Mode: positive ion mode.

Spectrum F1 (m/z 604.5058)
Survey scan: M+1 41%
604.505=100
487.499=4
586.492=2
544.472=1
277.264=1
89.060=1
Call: Candidate ion formulas, none certain: C36H66N3O4+, score 0.82. Top candidate: [M+H]+ of C36H65N3O4. If C36H66N3O4+: fragment formulas: 544.472 C35H62NO3+, 487.499 C33H63N2+, 277.264 C18H33N2+. Retention 6.0 min. Energy setting: 35.

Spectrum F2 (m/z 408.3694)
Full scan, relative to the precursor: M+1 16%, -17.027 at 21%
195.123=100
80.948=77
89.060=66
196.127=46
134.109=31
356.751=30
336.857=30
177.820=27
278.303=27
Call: Best ion formula, uncertain: C22H50NO5+. A better scan would help confirm this. Retention 6.0 min. Energy setting: 35.

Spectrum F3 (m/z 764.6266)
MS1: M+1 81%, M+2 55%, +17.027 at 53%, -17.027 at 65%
217.155=100 C10H21N2O3+
86.096=83 C5H12N+
648.530=60 C38H70N3O5+
747.599=60 C43H79N4O6+ (loss of NH3)
231.170=56 C11H23N2O3+
503.459=51
517.436=40 C32H57N2O3+
531.456=31
213.160=29 C11H21N2O2+
527.850=19
131.049=17 C9H7O+
122.990=17
146.030=16
86.098=11
85.921=9
Call: Best ion formula, uncertain: C43H82N5O6+. Retention 6.0 min. Energy setting: 35.

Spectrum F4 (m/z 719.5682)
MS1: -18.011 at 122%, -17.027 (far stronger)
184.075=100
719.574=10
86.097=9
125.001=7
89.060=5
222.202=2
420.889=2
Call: Best ion formula, uncertain: C39H80N2O7P+. A better scan would help confirm this. Retention 6.0 min. Energy setting: 35.

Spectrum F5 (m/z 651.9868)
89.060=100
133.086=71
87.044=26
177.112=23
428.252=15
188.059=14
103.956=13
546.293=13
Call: Small ions: 89.060 C4H9O2+, 87.044 C4H7O2+. Possible markers: 89.060 (polyethylene glycol unit). Retention 6.0 min. Energy setting: 35.

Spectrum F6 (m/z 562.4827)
562.483=100 precursor
281.295=46
89.060=44
282.279=28 C18H36NO+
133.086=21
544.472=20 C35H62NO3+ (loss of H2O)
73.028=15 C3H5O2+
457.105=12
400.116=10
208.947=9
90.859=9
283.144=9
120.870=8
150.959=8
Call: Best ion formula, uncertain: C35H64NO4+. A better scan would help confirm this. The spectrum may be mixed. Retention 6.0 min. Energy setting: 35.
Candidates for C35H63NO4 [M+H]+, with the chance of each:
- 0.17 35-aminobacteriohopane-31,32,33,34-tetrol, CC(CC(O)C(O)C(O)C(O)CN)C1CCC2(C)C1CCC1(C)C2CCC2C3(C)CCCC(C)(C)C3CCC21C
- 0.83 something else

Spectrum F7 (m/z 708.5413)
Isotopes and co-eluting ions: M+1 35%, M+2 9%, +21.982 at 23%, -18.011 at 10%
708.542=100 precursor
162.076=99 C6H12NO4+
495.267=30
663.453=28
439.203=18
96.044=17 C5H6NO+
607.391=15
126.055=13 C6H8NO2+
144.066=13 C6H10NO3+
551.330=12
690.530=11 C41H72NO7+ (loss of H2O)
227.201=9 C14H27O2+
383.142=8
472.365=7
180.087=7 C6H14NO5+
236.149=6 C10H22NO5+
84.044=4 C4H6NO+
133.086=4
89.060=4
672.520=4
327.079=3
177.112=3
Call: Tentatively Bacteriohopanetetrol carbapseudopentose ether, CC(CCC(O)C(O)C(O)COC1C(N)C(O)C(O)C1(O)CO)C1CCC2(C)C1CCC1(C)C2CCC2C3(C)CCCC(C)(C)C3CCC21C or a related isomer (C41H73NO8, [M+H]+). Retention 6.0 min. Energy setting: 35.
Candidates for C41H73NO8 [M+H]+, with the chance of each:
- 0.14 Bacteriohopanetetrol carbapseudopentose ether, CC(CCC(O)C(O)C(O)COC1C(N)C(O)C(O)C1(O)CO)C1CCC2(C)C1CCC1(C)C2CCC2C3(C)CCCC(C)(C)C3CCC21C
- 0.04 Bacteriohopanetetrol glucosamine, CC(CCC(O)C(O)C(O)COC1OC(CO)C(O)C(O)C1N)C1CCC2(C)C1CCC1(C)C2CCC2C3(C)CCCC(C)(C)C3CCC21C
- 0.82 something else

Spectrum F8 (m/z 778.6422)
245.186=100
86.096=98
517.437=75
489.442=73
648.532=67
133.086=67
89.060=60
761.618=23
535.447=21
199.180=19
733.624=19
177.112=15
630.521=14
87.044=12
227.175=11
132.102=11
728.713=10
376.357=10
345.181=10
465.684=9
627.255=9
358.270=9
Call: Small ions: 132.102 C6H14NO2+, 89.060 C4H9O2+, 87.044 C4H7O2+, 86.096 C5H12N+. Possible markers: 89.060 (polyethylene glycol unit), 86.096 (leucine or isoleucine immonium). The spectrum may be mixed. Retention 5.9 min. Energy setting: 35.

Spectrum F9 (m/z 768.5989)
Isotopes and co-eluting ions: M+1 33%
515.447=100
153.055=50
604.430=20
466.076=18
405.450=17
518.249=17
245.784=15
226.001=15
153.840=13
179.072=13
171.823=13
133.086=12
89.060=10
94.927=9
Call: Small ions: 153.055 C8H9O3+, 89.060 C4H9O2+. Retention 6.0 min. Energy setting: 35.

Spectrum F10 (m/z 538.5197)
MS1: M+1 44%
520.509=100 C34H66NO2+ (loss of H2O)
256.264=72 C16H34NO+
282.279=49 C18H36NO+
538.522=36 precursor
265.253=15 C18H33O+
89.060=12
133.086=11
283.263=8 C18H35O2+
71.085=7 C5H11+
247.242=6 C18H31+
83.085=6 C6H11+
85.101=5 C6H13+
149.133=4 C11H17+
95.085=4 C7H11+
135.117=4 C10H15+
97.101=4 C7H13+
177.112=4
73.028=4
492.512=4
139.112=3
323.928=3
484.527=3
Call: Ion C34H68NO3+, likely [M+H]+ of C34H67NO3; structure open. Retention 6.0 min. Energy setting: 35.
Candidates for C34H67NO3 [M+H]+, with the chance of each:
- 0.12 N-palmitoyl-3-ketodihydrosphingosine, CCCCCCCCCCCCCCCC(=O)NC(CO)C(=O)CCCCCCCCCCCCCCC
- 0.88 something else

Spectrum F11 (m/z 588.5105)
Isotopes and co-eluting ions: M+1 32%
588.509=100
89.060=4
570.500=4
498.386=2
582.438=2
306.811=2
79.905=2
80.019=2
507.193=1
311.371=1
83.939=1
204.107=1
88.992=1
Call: Ion formula C36H66N3O3+; adduct and structure open. A better scan would help confirm this. Retention 6.0 min. Energy setting: 35.

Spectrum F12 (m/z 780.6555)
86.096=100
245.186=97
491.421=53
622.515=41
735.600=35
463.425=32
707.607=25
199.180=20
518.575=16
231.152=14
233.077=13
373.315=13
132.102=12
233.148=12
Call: Small ions: 132.102 C6H14NO2+, 86.096 C5H12N+. Possible markers: 86.096 (leucine or isoleucine immonium). Retention 6.0 min. Energy setting: 35.

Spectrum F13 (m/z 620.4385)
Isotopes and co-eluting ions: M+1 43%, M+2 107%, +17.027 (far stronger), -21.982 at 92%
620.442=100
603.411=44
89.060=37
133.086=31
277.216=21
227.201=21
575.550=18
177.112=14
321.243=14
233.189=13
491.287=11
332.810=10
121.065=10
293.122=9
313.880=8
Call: Losses from the precursor: NH3 to 603.411. Small ions: 121.065 C8H9O+, 89.060 C4H9O2+. Possible markers: 89.060 (polyethylene glycol unit). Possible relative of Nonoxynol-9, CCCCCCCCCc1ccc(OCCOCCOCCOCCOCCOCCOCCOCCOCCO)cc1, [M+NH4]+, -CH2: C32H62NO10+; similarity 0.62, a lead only. Retention 6.0 min. Energy setting: 35.

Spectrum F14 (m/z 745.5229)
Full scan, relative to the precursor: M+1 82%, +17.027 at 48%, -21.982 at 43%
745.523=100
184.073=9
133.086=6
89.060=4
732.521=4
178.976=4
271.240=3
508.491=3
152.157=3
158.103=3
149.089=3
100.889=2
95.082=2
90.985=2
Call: Small ions: 89.060 C4H9O2+. Possible markers: 89.060 (polyethylene glycol unit). Retention 6.0 min. Energy setting: 35.

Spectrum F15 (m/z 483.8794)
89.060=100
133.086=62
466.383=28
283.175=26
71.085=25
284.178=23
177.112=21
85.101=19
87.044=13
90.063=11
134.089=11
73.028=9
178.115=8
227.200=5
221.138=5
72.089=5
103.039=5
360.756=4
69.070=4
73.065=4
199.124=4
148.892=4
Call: Small ions: 89.060 C4H9O2+, 87.044 C4H7O2+, 85.101 C6H13+, 73.028 C3H5O2+, 71.085 C5H11+. Possible markers: 89.060 (polyethylene glycol unit). The spectrum may be mixed. Retention 6.0 min. Energy setting: 35.

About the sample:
Source: Homo sapiens
Mass spectrometer: Obitrap ID-X Tribrid
Sample: material: tibial bone; clinical group: deceased body donor; method: reversed-phase C18, positive ESI, lipidomics; decomposition stage: Skeletonised; time: 834 days post-mortem
Data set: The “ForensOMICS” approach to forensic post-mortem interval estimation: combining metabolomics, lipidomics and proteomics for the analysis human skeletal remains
